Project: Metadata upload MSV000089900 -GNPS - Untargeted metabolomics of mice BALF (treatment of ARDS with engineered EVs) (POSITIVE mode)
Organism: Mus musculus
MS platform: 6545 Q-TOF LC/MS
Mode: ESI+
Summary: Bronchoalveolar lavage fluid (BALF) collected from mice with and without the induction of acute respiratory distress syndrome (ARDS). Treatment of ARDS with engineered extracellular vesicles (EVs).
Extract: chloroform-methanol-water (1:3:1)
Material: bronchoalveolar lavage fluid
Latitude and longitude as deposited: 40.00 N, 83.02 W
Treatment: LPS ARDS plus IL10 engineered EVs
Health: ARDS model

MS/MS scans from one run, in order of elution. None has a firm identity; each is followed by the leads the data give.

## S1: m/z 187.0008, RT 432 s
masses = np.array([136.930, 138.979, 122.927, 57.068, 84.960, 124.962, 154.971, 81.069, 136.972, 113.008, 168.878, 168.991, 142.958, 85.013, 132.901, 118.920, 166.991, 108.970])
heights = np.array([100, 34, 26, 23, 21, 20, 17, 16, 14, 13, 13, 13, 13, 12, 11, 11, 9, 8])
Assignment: Likely inorganic or metal-containing ion. A better scan would help confirm this. Estimated probability 0.78.

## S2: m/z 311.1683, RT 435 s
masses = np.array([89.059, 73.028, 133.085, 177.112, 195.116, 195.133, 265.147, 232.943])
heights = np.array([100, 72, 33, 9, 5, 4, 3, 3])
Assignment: [M+H]+ of C13H26O8, probably O=COCCOCCOCCOCCOCCOCCO. Class: Carboxylic acids and derivatives. Estimated probability 0.70.
Structure candidates for C13H26O8 [M+H]+, most likely first: O=COCCOCCOCCOCCOCCOCCO, p=70%; O=C(O)CCOCCOCCOCCOCCOCCO, p=3%; none of these, p=27%
Peak assignments: 73.028: C3H5O2+; 89.059: C4H9O2+ from *CCOCCO; 133.085: C6H13O3+ from *CCOCCOCCO; 177.112: C8H17O4+ from *CCOCCOCCOCCO

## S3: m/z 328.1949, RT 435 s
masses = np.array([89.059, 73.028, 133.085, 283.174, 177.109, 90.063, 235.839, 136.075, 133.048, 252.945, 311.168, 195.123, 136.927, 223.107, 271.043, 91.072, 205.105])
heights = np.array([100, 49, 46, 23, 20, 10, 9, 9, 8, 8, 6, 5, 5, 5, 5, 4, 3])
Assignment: [M+NH4]+ of C13H26O8, probably O=COCCOCCOCCOCCOCCOCCO. Class: Carboxylic acids and derivatives. Estimated probability 0.73.
Structure candidates for C13H26O8 [M+NH4]+, most likely first: O=COCCOCCOCCOCCOCCOCCO, p=73%; none of these, p=27%
Peak assignments: 73.028: C3H5O2+; 89.059: C4H9O2+ from *CCOCCO; 133.048: C5H9O4+ from *OCCOCCOC=O; 133.085: C6H13O3+ from *CCOCCOCCO; 195.123: C8H19O5+; 283.174: C12H27O7+ (CH3NO lost); 311.168: C13H27O8+ (NH3 lost)

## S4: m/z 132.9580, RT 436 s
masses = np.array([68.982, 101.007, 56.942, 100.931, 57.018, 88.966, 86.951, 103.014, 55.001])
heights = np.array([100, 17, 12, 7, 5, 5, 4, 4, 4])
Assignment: Likely inorganic or metal-containing ion. Estimated probability 0.80.

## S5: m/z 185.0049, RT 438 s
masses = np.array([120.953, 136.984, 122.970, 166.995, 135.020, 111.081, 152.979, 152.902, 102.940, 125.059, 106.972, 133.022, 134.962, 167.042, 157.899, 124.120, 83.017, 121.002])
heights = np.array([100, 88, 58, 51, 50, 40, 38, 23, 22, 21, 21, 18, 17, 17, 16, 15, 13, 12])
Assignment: Likely inorganic or metal-containing ion. A better scan would help confirm this. Estimated probability 0.78.

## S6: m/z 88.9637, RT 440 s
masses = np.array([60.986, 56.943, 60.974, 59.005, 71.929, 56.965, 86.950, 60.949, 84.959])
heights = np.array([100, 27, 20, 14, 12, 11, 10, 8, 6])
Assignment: Likely inorganic or metal-containing ion. Estimated probability 0.80.

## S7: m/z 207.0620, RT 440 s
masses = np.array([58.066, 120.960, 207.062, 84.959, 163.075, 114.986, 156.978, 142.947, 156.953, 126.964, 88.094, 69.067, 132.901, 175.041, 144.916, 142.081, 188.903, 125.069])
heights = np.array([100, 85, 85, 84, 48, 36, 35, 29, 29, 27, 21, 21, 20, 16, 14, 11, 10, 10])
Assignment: Tentative composition C9H12NaO4+. The call may need more than this one scan. Some main peaks are unassigned, so the spectrum may be mixed.

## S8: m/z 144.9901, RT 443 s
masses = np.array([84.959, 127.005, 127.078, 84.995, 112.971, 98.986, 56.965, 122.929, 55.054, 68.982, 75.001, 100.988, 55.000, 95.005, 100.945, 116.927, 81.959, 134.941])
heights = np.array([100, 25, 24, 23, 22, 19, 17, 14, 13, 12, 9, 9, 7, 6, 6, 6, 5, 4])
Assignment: Likely inorganic or metal-containing ion. A better scan would help confirm this. Estimated probability 0.78.

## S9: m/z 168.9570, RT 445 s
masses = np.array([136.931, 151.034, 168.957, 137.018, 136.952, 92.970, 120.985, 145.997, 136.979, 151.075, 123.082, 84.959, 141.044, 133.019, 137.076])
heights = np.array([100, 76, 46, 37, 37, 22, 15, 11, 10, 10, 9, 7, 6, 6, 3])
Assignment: Likely inorganic or metal-containing ion. A better scan would help confirm this. Estimated probability 0.78.

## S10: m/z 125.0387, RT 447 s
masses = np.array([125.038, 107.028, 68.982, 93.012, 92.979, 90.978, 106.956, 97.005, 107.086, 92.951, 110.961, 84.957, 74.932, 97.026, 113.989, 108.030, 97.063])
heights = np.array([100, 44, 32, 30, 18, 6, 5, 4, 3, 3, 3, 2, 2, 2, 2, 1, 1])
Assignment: Reads as aluminium adduct ion (AlC2H10O4+). Estimated probability 0.79.

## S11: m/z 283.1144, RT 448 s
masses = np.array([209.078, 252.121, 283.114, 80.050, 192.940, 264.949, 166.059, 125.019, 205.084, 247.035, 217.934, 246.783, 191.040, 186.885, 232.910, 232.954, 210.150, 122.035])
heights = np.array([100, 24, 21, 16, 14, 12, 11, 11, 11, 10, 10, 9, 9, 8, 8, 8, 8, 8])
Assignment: Tentative composition C12H20NaO6+. Estimated probability 0.68.
Structure candidates for C12H20O6 [M+Na]+, most likely first: 1,2,3-tripropanoylglycerol, CCC(=O)OCC(COC(=O)CC)OC(=O)CC, p=47%; none of these, p=53%
Peak assignments: 125.019: C4H6NaO3+; 209.078: C9H14NaO4+ (C3H6O2 lost); 283.114: C12H20NaO6+ precursor

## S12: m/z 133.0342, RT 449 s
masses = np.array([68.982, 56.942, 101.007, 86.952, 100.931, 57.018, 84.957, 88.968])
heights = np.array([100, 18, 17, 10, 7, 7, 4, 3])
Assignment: Reads as magnesium adduct ion (MgC3H9O4+). Estimated probability 0.74.

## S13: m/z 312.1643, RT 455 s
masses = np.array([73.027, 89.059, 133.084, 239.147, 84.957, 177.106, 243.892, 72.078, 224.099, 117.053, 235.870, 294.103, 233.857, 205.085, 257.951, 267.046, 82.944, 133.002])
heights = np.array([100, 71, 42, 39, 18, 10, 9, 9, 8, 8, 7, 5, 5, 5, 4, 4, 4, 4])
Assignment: Ranked ion formulas (unconfirmed): C12H26NO8+, score 0.42. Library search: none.

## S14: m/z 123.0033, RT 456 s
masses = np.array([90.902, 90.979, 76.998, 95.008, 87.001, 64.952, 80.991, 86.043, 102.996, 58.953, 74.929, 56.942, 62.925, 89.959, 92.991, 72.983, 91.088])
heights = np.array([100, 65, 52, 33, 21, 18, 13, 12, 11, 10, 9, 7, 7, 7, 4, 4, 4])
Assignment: Mass differences fit HF to 102.996, CO to 95.008, CH2O2 to 76.998. No confident formula. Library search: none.

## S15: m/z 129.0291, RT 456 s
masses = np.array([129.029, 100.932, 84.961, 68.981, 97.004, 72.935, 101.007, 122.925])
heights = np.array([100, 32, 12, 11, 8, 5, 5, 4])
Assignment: Likely inorganic or metal-containing ion. Estimated probability 0.80.

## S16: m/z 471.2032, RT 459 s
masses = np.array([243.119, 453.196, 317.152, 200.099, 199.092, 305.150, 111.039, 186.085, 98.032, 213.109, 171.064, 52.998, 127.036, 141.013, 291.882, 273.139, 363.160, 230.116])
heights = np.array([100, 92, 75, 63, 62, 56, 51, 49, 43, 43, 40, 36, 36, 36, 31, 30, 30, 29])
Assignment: No confident formula. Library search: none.

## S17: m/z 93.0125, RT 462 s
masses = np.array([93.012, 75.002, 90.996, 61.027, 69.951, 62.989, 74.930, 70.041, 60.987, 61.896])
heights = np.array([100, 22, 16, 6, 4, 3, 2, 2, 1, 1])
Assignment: Mass differences fit H2O to 75.002. No confident formula. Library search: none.

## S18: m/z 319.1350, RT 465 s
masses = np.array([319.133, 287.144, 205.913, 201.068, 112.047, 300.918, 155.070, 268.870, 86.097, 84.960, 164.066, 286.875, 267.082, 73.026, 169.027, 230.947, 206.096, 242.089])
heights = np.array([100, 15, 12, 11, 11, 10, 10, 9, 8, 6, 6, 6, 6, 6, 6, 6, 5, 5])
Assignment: No confident formula. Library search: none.

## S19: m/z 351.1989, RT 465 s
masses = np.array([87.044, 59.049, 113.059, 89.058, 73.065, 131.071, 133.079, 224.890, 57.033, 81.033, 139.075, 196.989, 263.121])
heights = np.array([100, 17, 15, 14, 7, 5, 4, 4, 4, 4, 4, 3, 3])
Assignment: Ion C16H31O8+, likely [M+H]+ of C16H30O8; structure open. Estimated probability 0.81.
Peak assignments: 57.033: C3H5O+; 59.049: C3H7O+; 73.065: C4H9O+; 81.033: C5H5O+; 87.044: C4H7O2+; 89.058: C4H9O2+; 113.059: C6H9O2+; 131.071: C6H11O3+

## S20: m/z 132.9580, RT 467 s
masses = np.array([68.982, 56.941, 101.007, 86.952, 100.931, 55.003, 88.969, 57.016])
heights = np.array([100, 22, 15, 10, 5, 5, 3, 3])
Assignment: Likely inorganic or metal-containing ion. Estimated probability 0.80.

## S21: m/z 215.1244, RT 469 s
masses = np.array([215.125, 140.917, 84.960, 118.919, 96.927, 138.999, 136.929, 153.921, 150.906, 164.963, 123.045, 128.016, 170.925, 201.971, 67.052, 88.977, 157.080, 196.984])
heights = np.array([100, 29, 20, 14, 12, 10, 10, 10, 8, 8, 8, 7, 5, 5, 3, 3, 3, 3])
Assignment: Tentative composition C9H20NaO4+. Another ion of the same compound would help confirm this.

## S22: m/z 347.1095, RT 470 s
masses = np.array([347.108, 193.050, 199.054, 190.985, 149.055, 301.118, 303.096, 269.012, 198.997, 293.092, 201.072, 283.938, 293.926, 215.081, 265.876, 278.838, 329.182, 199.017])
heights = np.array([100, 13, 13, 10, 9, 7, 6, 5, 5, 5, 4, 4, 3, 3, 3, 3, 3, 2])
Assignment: Tentative composition C13H24KO8+. Another ion of the same compound would help confirm this.

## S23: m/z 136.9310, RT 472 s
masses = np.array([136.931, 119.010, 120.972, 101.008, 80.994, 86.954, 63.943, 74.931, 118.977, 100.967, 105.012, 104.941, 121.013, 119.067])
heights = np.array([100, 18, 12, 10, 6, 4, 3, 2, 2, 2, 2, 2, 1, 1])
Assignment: Likely inorganic or metal-containing ion. A better scan would help confirm this. Estimated probability 0.70.

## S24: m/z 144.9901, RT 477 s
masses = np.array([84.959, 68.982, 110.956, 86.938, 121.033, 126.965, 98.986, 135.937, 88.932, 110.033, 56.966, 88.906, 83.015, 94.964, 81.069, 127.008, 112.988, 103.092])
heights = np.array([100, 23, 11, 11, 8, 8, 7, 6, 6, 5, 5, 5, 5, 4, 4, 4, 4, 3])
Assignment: Likely inorganic or metal-containing ion. A better scan would help confirm this. Estimated probability 0.68.

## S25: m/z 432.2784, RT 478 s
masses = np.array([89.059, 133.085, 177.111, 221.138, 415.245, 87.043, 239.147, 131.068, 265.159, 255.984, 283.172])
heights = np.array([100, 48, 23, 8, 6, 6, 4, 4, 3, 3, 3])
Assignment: [M+NH4]+ of C18H38O10, probably Nonaethylene glycol, OCCOCCOCCOCCOCCOCCOCCOCCOCCO. Class: Organooxygen compounds. Estimated probability 0.88.
Structure candidates for C18H38O10 [M+NH4]+, most likely first: Nonaethylene glycol, OCCOCCOCCOCCOCCOCCOCCOCCOCCO, p=88%; none of these, p=12%
Peak assignments: 87.043: C4H7O2+; 89.059: C4H9O2+ from *CCOCCO; 133.085: C6H13O3+ from *CCOCCOCCO; 177.111: C8H17O4+ from *CCOCCOCCOCCO; 221.138: C10H21O5+ from *CCOCCOCCOCCOCCO; 239.147: C10H23O6+ from *OCCOCCOCCOCCOCCO
